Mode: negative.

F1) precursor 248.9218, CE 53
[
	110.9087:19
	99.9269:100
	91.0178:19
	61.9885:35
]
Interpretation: Reads as inorganic or metal-containing ion. A better scan would help confirm this. RT 1774 s.

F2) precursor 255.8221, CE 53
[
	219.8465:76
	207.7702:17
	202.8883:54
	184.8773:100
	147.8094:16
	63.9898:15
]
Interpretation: Reads as inorganic or metal-containing ion. RT 1752 s.

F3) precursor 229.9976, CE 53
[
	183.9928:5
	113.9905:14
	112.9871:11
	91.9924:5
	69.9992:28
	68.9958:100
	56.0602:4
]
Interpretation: Tentative composition C4H3F6O4-. The selected precursor is its M+1 isotope peak. RT 1752 s.

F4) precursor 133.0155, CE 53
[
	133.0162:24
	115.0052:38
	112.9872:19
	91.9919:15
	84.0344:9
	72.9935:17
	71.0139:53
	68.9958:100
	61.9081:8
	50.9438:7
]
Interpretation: Tentative composition C5HN4O-. A better scan would help confirm this. The spectrum may be mixed. RT 1761 s.

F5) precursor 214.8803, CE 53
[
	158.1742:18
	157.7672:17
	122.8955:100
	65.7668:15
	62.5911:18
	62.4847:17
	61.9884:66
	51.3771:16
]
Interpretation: Reads as inorganic or metal-containing ion. A better scan would help confirm this. RT 1774 s.

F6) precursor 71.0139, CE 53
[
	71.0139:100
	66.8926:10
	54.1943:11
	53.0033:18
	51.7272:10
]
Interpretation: Ion C3H3O2-, likely [M-H]- of C3H4O2; structure open. RT 1762 s.

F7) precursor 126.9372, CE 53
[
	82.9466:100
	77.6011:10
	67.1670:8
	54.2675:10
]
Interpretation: Reads as inorganic or metal-containing ion. A better scan would help confirm this. RT 1771 s.

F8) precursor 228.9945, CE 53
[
	182.9896:8 C3HF6O2- loss of CH2O2
	112.9871:29
	68.9958:100 CF3- loss of C3H3F3O4
]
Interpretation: Tentative composition C4H3F6O4-. RT 1780 s.

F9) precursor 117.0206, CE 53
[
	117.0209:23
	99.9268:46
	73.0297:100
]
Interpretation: Reads as inorganic or metal-containing ion. A better scan would help confirm this. RT 1771 s.

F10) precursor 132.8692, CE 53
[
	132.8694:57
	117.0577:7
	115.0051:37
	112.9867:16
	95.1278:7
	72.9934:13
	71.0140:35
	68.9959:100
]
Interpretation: Formula: undetermined. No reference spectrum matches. The spectrum may be mixed. RT 1749 s.

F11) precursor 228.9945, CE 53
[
	208.2392:5
	183.9924:7
	113.9904:16
	112.9870:16
	111.9488:4
	103.0252:4
	91.9915:5
	69.9993:28
	68.9959:100 CF3- loss of C3H3F3O4
	67.0914:3
]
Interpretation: Composition C4H3F6O4-; not identified further. A better scan would help confirm this. RT 1777 s.

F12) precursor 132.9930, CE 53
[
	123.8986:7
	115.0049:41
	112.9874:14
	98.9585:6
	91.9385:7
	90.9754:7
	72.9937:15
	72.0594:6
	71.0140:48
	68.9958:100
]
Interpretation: Fragments with one fitting formula: 71.0140 C3H3O2-. Formula: undetermined. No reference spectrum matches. The spectrum may be mixed. RT 1758 s.

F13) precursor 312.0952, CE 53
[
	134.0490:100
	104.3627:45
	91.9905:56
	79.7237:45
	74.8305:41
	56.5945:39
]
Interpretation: Likely Adenosine, Nc1ncnc2c1ncn2C1OC(CO)C(O)C1O or a close isomer (C10H13N5O4, [M+HCOO]-). Much of the strong signal is not assigned to this ion. RT 1765 s.

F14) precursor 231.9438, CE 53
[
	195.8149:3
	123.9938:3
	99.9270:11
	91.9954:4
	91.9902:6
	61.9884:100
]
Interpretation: Reads as inorganic or metal-containing ion. A better scan would help confirm this. RT 1752 s.

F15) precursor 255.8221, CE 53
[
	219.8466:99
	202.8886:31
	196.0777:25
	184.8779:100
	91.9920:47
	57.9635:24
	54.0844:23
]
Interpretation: Reads as inorganic or metal-containing ion. RT 1778 s.

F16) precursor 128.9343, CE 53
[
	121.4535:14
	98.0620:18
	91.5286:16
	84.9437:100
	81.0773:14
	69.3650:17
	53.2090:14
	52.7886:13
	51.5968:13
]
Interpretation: Reads as inorganic or metal-containing ion. A better scan would help confirm this. RT 1774 s.

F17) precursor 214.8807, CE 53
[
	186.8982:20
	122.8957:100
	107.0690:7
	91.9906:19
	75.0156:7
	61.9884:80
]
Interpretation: Reads as inorganic or metal-containing ion. RT 1748 s.

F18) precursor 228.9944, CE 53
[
	182.9897:8 C3HF6O2- loss of CH2O2
	112.9872:30
	68.9959:100 CF3- loss of C3H3F3O4
]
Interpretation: Tentative composition C4H3F6O4-. RT 1758 s.

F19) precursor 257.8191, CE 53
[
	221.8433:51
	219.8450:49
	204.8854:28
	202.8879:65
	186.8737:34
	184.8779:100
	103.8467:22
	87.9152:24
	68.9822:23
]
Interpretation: Reads as inorganic or metal-containing ion. RT 1762 s.

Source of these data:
MS platform: Thermo Q Exactive Orbitrap
Run type: pooled QC
Sample: sample source: Quality Control; material: Duodenum; chromatography: HILIC; Merck SeQuant ZIC-HILIC (150 x 2.1 mm, 5 µm)
Study: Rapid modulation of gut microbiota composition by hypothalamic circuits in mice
